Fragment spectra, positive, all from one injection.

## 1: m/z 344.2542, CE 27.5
55.055:60[C4H7+] 69.034:35 69.071:70[C5H9+] 72.082:458[C4H10N+] 81.034:20 85.029:50[C4H5O2+] 86.097:999[C5H12N+] 91.055:91[C7H7+] 97.102:38 100.113:35 105.070:27 119.086:34 121.065:54[C8H9O+] 127.039:26 129.070:146[C10H9+] 147.080:409[C10H11O+] 148.084:25 165.091:127[C10H13O2+] 185.165:477[C10H21N2O+] 213.160:343[C11H21N2O2+] 231.170:73[C11H23N2O3+]
Assignment: [M+H]+ of C17H33N3O4; a weak lead is Val-Leu-Ile, CCC(C)C(NC(=O)C(CC(C)C)NC(=O)C(N)C(C)C)C(=O)O or something close to it. Likely class: Polypeptides. Confidence 0.51.
Ranked candidates for C17H33N3O4 [M+H]+: Val-Ile-Ile, CCC(C)C(NC(=O)C(NC(=O)C(N)C(C)C)C(C)CC)C(=O)O (0.06); Val-Ile-Leu, CCC(C)C(NC(=O)C(N)C(C)C)C(=O)NC(CC(C)C)C(=O)O (0.04); Val-Leu-Ile, CCC(C)C(NC(=O)C(CC(C)C)NC(=O)C(N)C(C)C)C(=O)O (0.03); none of these (0.87)

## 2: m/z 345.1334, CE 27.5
72.082:31 91.055:21 94.042:22 122.036:65 131.049:21 137.060:999[C8H9O2+] 138.063:23 161.060:35 175.075:31 191.070:52[C11H11O3+] 221.060:27 237.090:22 253.086:24 265.086:33 267.101:24 277.085:29 285.111:36 309.112:42[C19H17O4+] 313.035:21 330.037:24 345.129:30
Assignment: C19H21O6+; most likely C19H20O6 as [M+H]+. No structure assigned. Confidence 0.71.

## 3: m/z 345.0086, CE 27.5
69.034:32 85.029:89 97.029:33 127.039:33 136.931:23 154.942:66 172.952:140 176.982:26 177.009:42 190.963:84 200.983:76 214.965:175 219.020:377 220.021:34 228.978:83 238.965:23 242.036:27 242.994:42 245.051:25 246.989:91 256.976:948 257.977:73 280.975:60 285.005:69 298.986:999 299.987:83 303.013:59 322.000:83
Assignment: Tentative formulas, best first: C13H8ClF2N2O5+ (score 0.27, explains 66%). Fragments with one fitting formula: 85.029 C4H5O2+.

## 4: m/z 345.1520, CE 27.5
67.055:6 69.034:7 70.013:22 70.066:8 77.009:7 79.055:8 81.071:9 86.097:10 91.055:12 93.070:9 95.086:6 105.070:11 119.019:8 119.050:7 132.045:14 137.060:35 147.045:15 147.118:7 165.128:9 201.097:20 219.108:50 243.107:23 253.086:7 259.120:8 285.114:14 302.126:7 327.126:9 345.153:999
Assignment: Fragments with one fitting formula: 165.128 C11H17O+, 147.118 C11H15+, 105.070 C8H9+, 93.070 C7H9+, 91.055 C7H7+, 86.097 C5H12N+, 81.071 C6H9+. Often a marker: 91.055 (benzyl or tropylium), 86.097 (leucine or isoleucine immonium); isomers are possible.

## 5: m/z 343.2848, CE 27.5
55.055:347[C4H7+] 67.055:364[C5H7+] 69.071:540[C5H9+] 79.055:215[C6H7+] 81.071:999[C6H9+] 83.086:254[C6H11+] 84.045:686 91.055:198[C7H7+] 93.070:465[C7H9+] 95.086:871[C7H11+] 97.102:128[C7H13+] 105.070:226[C8H9+] 107.086:258[C8H11+] 109.102:367[C8H13+] 119.086:280[C9H11+] 121.102:254[C9H13+] 123.117:275[C9H15+] 130.050:247 133.101:180[C10H13+] 135.117:215[C10H15+] 137.133:194[C10H17+] 147.117:126[C11H15+] 161.133:266[C12H17+] 214.180:917 262.180:135 280.191:234 325.213:145 326.196:387
Assignment: C20H39O4+; most likely C20H38O4 as [M+H]+. No structure assigned. Confidence 0.71.

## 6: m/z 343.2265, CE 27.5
67.055:159[C5H7+] 69.071:624[C5H9+] 71.050:141[C4H7O+] 79.055:127[C6H7+] 81.071:211[C6H9+] 91.055:150[C7H7+] 93.070:444[C7H9+] 95.050:340[C6H7O+] 95.086:478[C7H11+] 105.070:423[C8H9+] 107.086:347[C8H11+] 117.070:181[C9H9+] 119.086:187[C9H11+] 121.102:109[C9H13+] 123.080:152[C8H11O+] 135.081:130[C9H11O+] 135.117:143[C10H15+] 145.101:532[C11H13+] 147.081:106[C10H11O+] 151.075:299[C9H11O2+] 158.976:293 159.980:186 160.973:965 163.112:430[C11H15O+] 165.092:111[C10H13O2+] 221.154:261[C14H21O2+] 325.215:109 343.227:999[C22H31O3+ precursor]
Assignment: The ion is C22H31O3+. Confidence 1.00.

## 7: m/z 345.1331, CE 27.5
72.082:30 84.081:24 86.097:43 91.055:35 94.042:27 98.976:22 115.054:20 116.986:24 122.037:69 131.049:22 135.044:21 137.060:999[C8H9O2+] 161.060:34 163.039:68[C9H7O3+] 164.043:23 175.076:40[C11H11O2+] 191.070:44[C11H11O3+] 221.060:21 253.086:31 265.086:29 267.101:31 277.085:25 285.111:34 297.113:23 309.112:44[C19H17O4+] 313.034:20
Assignment: C19H21O6+; most likely C19H20O6 as [M+H]+. No structure assigned. Confidence 0.70.

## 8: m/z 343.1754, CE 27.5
61.029:56[C2H5O2+] 69.034:111[C4H5O+] 70.066:48 81.034:51[C5H5O+] 81.071:58[C6H9+] 85.029:251[C4H5O2+] 86.097:58 93.070:51[C7H9+] 95.050:999[C6H7O+] 97.029:94[C5H5O2+] 105.070:51[C8H9+] 107.086:79[C8H11+] 109.029:39 109.065:44[C7H9O+] 116.071:50 119.086:36 121.101:51[C9H13+] 127.039:57[C6H7O3+] 135.117:76[C10H15+] 137.133:44[C10H17+] 145.050:49[C6H9O4+] 145.101:99[C11H13+] 147.044:60[C9H7O2+] 153.127:43[C10H17O+] 163.112:406[C11H15O+] 165.128:49[C11H17O+] 181.049:57[C9H9O4+] 181.122:519[C11H17O2+]
Assignment: C17H27O7+; most likely C17H26O7 as [M+H]+. No structure assigned. Confidence 0.72.
Ranked candidates for C17H26O7 [M+H]+: Jasmolone glucoside, CCC=CCC1=C(C)C(OC2OC(CO)C(O)C(O)C2O)CC1=O (0.13); none of these (0.87)

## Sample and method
Species named by the depositors: Solidago canadensis
MS platform: Q Exactive
Project: Reference metabolome of Solidago canadensis, several tissues, redundant spectra removed
